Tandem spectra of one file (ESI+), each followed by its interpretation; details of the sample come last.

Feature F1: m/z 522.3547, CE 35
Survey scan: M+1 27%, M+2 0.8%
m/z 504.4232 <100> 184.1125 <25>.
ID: Tentative composition C26H53NO7P+. This scan alone may not settle the call. Much of the strong signal is not assigned to this ion. Eluted at 93.0 min.

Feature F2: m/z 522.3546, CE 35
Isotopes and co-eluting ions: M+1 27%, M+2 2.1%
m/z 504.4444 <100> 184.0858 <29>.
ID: Tentative composition C26H53NO7P+. This scan alone may not settle the call. Much of the strong signal is not assigned to this ion. Eluted at 93.1 min.

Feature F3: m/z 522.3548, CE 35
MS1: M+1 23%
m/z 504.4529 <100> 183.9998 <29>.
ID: Tentative composition C26H53NO7P+. This scan alone may not settle the call. Much of the strong signal is not assigned to this ion. Eluted at 93.1 min.

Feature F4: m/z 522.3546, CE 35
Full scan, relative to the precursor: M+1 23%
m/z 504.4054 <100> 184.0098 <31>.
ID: Tentative composition C26H53NO7P+. This scan alone may not settle the call. Much of the strong signal is not assigned to this ion. Eluted at 93.2 min.

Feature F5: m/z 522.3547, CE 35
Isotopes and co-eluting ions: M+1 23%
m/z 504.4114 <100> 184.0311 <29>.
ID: Tentative composition C26H53NO7P+. This scan alone may not settle the call. Much of the strong signal is not assigned to this ion. Eluted at 93.2 min.

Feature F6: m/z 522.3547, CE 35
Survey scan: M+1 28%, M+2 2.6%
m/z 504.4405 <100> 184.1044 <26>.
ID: Tentative composition C26H53NO7P+. This scan alone may not settle the call. Much of the strong signal is not assigned to this ion. Eluted at 93.2 min.

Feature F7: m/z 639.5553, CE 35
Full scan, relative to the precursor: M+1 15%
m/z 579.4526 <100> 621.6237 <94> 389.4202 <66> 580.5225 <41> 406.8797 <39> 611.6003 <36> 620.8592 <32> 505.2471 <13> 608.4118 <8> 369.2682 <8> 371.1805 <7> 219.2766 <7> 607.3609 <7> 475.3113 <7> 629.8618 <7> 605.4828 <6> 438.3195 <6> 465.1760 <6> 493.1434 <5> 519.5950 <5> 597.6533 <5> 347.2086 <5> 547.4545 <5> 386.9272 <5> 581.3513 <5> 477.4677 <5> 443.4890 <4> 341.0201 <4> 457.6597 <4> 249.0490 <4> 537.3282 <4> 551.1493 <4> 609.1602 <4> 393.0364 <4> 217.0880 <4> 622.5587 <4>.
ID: Tentative composition C39H75O6+. This scan alone may not settle the call. Much of the strong signal is not assigned to this ion. Eluted at 93.3 min.

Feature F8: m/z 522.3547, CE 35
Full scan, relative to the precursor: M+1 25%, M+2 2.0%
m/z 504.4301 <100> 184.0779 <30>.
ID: Tentative composition C26H53NO7P+. Much of the strong signal is not assigned to this ion. Eluted at 93.3 min.

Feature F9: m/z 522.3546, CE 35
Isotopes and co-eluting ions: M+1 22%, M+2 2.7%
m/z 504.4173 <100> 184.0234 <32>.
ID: Tentative composition C26H53NO7P+. This scan alone may not settle the call. Much of the strong signal is not assigned to this ion. Eluted at 93.3 min.

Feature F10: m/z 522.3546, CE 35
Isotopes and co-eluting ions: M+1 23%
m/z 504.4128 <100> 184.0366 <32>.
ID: Tentative composition C26H53NO7P+. This scan alone may not settle the call. Much of the strong signal is not assigned to this ion. Eluted at 93.3 min.

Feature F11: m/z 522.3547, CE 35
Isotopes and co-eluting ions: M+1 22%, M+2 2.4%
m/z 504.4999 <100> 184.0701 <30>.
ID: Tentative composition C26H53NO7P+. This scan alone may not settle the call. Much of the strong signal is not assigned to this ion. Eluted at 93.4 min.

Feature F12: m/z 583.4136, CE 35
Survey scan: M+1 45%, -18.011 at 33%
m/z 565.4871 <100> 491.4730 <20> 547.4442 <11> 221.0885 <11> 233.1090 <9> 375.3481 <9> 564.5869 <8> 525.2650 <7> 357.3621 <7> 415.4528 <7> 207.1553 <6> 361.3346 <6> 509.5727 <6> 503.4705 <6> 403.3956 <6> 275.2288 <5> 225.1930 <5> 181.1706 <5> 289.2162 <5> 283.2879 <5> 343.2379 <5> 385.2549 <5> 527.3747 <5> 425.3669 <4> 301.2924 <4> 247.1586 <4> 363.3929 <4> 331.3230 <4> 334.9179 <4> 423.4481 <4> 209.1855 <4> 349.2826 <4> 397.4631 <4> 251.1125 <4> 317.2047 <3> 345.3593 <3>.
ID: Tentative composition C40H55O3+. This ion alone may not settle the call. Much of the strong signal is not assigned to this ion. Eluted at 94.0 min.

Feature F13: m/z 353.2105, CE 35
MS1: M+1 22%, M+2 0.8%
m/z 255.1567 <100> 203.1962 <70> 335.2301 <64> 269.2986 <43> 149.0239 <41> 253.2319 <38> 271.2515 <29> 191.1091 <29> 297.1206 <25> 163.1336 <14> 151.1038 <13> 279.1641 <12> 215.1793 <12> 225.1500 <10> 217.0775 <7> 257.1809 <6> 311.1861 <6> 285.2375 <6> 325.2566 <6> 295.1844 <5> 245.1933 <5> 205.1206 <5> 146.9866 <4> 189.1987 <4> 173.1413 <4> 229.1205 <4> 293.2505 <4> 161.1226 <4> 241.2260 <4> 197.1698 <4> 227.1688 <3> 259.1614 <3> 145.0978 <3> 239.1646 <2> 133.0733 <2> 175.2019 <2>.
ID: Tentative composition C23H29O3+. This ion alone may not settle the call. Much of the strong signal is not assigned to this ion. Eluted at 95.4 min.

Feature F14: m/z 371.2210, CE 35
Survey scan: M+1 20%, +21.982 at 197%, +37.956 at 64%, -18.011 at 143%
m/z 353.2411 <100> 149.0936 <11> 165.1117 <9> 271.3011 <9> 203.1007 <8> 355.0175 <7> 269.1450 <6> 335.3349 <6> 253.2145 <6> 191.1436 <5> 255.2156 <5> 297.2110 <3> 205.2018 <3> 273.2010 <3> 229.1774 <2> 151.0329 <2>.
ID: Tentative composition C23H31O4+. This scan alone may not settle the call. Much of the strong signal is not assigned to this ion. Eluted at 95.5 min.

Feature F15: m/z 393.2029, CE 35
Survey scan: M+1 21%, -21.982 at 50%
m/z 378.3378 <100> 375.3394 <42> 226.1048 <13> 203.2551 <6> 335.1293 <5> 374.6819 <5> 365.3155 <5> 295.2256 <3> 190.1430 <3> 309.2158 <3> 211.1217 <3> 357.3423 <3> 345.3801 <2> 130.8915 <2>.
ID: Tentative composition C23H30NaO4+. This ion alone may not settle the call. Much of the strong signal is not assigned to this ion. Eluted at 95.5 min.

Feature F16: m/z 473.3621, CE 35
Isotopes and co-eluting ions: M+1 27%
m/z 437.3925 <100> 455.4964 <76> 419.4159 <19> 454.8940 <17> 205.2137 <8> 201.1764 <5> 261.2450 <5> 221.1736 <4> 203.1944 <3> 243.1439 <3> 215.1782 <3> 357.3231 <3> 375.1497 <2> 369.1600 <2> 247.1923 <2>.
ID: Tentative composition C30H49O4+. This scan alone may not settle the call. Much of the strong signal is not assigned to this ion. Eluted at 97.2 min.

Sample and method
Listed for the study as a whole: Petroselinum crispum, blank sample
Mass spectrometer: LTQ-FT (Thermo Fisher Scientific)
Sample metadata: cultivar: Paramount; treatment: cultivation shelf grown, 34S labeled; tissue: shoot
Study: LC-MS analysis of parsley
